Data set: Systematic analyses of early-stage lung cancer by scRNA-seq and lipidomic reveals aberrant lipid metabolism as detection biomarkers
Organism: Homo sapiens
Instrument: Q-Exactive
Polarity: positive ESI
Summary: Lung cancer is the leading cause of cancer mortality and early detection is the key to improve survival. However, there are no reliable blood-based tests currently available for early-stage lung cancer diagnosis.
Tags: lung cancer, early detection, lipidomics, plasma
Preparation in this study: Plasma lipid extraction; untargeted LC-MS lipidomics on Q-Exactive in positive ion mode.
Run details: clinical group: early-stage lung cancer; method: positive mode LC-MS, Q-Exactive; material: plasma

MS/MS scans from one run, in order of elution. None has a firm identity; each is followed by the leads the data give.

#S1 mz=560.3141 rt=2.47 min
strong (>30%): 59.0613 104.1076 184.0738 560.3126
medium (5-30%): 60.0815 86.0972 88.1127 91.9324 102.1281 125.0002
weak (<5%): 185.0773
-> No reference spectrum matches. No confident formula. By mass alone: 104.1076 C5H14NO+, 102.1281 C6H16N+, 88.1127 C5H14N+, 86.0972 C5H12N+, 60.0815 C3H10N+, 59.0613 C2H7N2+. Possible markers: 104.1076 (choline).

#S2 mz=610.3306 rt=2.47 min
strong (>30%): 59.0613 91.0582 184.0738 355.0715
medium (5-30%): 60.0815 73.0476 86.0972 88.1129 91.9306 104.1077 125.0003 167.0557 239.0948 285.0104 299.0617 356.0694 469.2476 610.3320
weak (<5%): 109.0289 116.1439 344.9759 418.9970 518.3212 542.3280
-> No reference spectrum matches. No confident formula. By mass alone: 104.1077 C5H14NO+, 88.1129 C5H14N+, 86.0972 C5H12N+, 60.0815 C3H10N+, 59.0613 C2H7N2+. Possible markers: 104.1077 (choline).

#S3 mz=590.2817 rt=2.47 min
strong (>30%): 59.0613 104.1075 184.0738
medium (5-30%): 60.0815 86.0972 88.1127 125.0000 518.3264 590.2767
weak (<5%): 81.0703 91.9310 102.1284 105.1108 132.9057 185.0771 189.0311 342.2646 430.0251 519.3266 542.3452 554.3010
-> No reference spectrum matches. No confident formula. By mass alone: 104.1075 C5H14NO+, 88.1127 C5H14N+, 86.0972 C5H12N+, 60.0815 C3H10N+, 59.0613 C2H7N2+. Possible markers: 104.1075 (choline).

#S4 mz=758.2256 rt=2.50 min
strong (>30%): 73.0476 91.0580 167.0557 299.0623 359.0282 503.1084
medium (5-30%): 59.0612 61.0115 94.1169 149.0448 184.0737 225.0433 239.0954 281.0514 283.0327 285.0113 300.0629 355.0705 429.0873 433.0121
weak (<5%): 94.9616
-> Reads as siloxane background ion.

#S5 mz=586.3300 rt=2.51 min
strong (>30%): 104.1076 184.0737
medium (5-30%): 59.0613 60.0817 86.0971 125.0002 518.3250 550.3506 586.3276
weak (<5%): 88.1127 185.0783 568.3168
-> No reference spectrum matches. No confident formula. By mass alone: 104.1076 C5H14NO+, 86.0971 C5H12N+, 60.0817 C3H10N+, 59.0613 C2H7N2+. Possible markers: 104.1076 (choline).

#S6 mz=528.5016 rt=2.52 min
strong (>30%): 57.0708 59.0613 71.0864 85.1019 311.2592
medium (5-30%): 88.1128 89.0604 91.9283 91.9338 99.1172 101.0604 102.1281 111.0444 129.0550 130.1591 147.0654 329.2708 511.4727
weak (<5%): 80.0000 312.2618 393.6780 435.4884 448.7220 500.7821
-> Ion formula C32H66NO4+; adduct and structure open.
Fragment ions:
  511.4727 = C32H63O4+ (NH3 lost)
  329.2708 = C19H37O4+ (C13H29N lost)
  147.0654 = C6H11O4+
  129.0550 = C6H9O3+
  111.0444 = C6H7O2+
  101.0604 = C5H9O2+
  99.1172 = C7H15+
  85.1019 = C6H13+
  71.0864 = C5H11+
  57.0708 = C4H9+

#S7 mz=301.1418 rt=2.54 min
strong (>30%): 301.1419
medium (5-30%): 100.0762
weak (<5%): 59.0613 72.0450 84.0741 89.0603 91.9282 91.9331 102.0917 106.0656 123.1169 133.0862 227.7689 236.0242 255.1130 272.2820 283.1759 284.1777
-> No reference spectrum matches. No confident formula. By mass alone: 123.1169 C9H15+, 106.0656 C7H8N+, 89.0603 C4H9O2+, 72.0450 C3H6NO+, 59.0613 C2H7N2+. Possible markers: 89.0603 (polyethylene glycol unit).

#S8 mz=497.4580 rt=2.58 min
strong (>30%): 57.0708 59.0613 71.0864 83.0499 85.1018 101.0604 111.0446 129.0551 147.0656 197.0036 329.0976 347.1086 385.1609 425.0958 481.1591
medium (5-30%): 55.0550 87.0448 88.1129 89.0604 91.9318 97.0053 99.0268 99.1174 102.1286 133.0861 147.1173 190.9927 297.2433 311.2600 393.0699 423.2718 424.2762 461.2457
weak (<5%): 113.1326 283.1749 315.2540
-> Ion formula probably C31H61O4+. Likely class: Fatty Acyls.
Fragment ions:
  315.2540 = C18H35O4+ (C13H26 lost)
  311.2600 = C19H35O3+ (C12H26O lost)
  297.2433 = C18H33O3+
  147.1173 = C11H15+
  147.0656 = C6H11O4+
  129.0551 = C6H9O3+
  113.1326 = C8H17+
  111.0446 = C6H7O2+
  101.0604 = C5H9O2+
  99.1174 = C7H15+
  87.0448 = C4H7O2+
  85.1018 = C6H13+
  83.0499 = C5H7O+
  71.0864 = C5H11+
  57.0708 = C4H9+
  55.0550 = C4H7+

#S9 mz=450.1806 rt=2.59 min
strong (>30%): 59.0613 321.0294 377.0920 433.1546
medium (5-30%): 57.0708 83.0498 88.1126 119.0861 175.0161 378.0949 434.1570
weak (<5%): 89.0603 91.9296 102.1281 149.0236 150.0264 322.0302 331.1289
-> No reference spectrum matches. Tentative formulas, best first: C28H24N3O3+ (score 0.68, explains 76%); C20H28N5O5S+ (score 0.25, explains 84%). If right, neutral C28H23N3O3, [M+H]+. If C28H24N3O3+: fragments: 433.1546 C28H21N2O3+, 377.0920 C24H13N2O3+, 119.0861 C9H11+, 83.0498 C5H7O+, 59.0613 C2H7N2+, 57.0708 C4H9+. Mass differences fit NH3 to 433.1546.

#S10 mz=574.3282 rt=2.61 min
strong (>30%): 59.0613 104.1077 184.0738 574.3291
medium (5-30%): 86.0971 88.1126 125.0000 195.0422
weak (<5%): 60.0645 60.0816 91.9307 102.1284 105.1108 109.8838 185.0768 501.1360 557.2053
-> Ion formula probably C26H54ClNO8P+. This scan alone may not settle the call.
Fragment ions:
  574.3291 = precursor
  104.1077 = C5H14NO+
  102.1284 = C6H16N+
  88.1126 = C5H14N+
  86.0971 = C5H12N+
Ranked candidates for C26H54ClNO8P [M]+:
  CCCCCCCCC(O)C(Cl)CCCCCCCC(=O)OC(CO)CO[P+]([O-])(O)OCC[N+](C)(C)C: 10%
  not listed: 90%

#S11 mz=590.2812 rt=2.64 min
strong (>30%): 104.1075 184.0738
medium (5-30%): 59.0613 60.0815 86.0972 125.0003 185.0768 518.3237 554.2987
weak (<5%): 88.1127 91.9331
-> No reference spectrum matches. Tentative formulas, best first: C32H45KN3O3S+ (score 0.67, explains 79%). If right, neutral C32H45N3O3S, [M+K]+. If C32H45KN3O3S+: main product ions: 125.0003 C4H6KO2+, 104.1075 C5H14NO+, 88.1127 C5H14N+, 86.0972 C5H12N+, 60.0815 C3H10N+, 59.0613 C2H7N2+.

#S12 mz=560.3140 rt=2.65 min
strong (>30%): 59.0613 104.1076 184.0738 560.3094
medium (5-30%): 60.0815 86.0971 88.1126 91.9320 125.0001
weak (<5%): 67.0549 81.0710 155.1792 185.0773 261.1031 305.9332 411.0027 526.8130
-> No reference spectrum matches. No confident formula. By mass alone: 104.1076 C5H14NO+, 88.1126 C5H14N+, 86.0971 C5H12N+, 60.0815 C3H10N+, 59.0613 C2H7N2+. Possible markers: 104.1076 (choline).

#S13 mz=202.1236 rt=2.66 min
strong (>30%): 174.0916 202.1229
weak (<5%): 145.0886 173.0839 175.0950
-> Tentatively 6-ethoxy-2,4-dimethylquinoline, CCOc1ccc2nc(C)cc(C)c2c1 (C13H15NO, [M+H]+). Likely class: Quinolines and derivatives.
Fragment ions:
  202.1229 = precursor
  174.0916 = C11H12NO+ (C2H4 lost)
Ranked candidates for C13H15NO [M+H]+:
  6-ethoxy-2,4-dimethylquinoline, CCOc1ccc2nc(C)cc(C)c2c1: 67%
  not listed: 33%

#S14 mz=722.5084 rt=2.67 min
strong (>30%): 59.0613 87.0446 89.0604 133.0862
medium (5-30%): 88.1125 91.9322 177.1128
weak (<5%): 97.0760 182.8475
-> Ion C37H72NO12+, likely [M+NH4]+ of C37H68O12; structure open.
Fragment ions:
  177.1128 = C8H17O4+
  133.0862 = C6H13O3+
  89.0604 = C4H9O2+
  87.0446 = C4H7O2+
Ranked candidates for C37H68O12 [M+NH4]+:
  CCCCCCCCCc1ccc(OCCOCCOCCOCCOCCOCCOCCOCCOCCOCCOCCO)cc1: 50%
  not listed: 50%

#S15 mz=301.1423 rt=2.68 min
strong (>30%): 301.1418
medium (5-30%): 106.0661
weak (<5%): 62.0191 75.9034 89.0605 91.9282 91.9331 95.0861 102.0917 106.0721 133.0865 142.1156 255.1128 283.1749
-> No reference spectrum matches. No confident formula. By mass alone: 106.0661 C7H8N+, 95.0861 C7H11+, 89.0605 C4H9O2+. Possible markers: 89.0605 (polyethylene glycol unit).

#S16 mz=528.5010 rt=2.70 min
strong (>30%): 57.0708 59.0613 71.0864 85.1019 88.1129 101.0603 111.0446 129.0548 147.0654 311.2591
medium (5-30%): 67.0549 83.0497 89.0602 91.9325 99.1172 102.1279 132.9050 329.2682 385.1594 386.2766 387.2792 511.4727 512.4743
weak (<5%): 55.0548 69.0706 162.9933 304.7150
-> Ion formula C32H66NO4+; adduct and structure open. Likely class: Fatty Acyls.
Fragment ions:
  511.4727 = C32H63O4+ (NH3 lost)
  147.0654 = C6H11O4+
  129.0548 = C6H9O3+
  111.0446 = C6H7O2+
  101.0603 = C5H9O2+
  99.1172 = C7H15+
  85.1019 = C6H13+
  83.0497 = C5H7O+
  71.0864 = C5H11+
  69.0706 = C5H9+
  67.0549 = C5H7+
  57.0708 = C4H9+
